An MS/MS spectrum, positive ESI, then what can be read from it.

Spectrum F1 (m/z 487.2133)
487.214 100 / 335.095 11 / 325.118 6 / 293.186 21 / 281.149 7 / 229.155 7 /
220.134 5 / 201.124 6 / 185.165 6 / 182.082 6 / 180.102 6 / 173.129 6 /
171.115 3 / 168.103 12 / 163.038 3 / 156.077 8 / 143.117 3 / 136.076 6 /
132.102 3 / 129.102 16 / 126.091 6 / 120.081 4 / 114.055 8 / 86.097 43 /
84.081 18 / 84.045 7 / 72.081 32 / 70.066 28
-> By mass alone: 120.081 C8H10N+, 114.055 C5H8NO2+, 86.097 C5H12N+, 84.081 C5H10N+, 84.045 C4H6NO+, 72.081 C4H10N+, 70.066 C4H8N+. Candidate ion formulas, none certain: C18H35N2O13+, score 0.22. Elutes at 2.5 min.

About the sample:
Organism: Rattus norvegicus
Mass spectrometer: Q Exactive
Material: feces
Title: ONR RatStudy
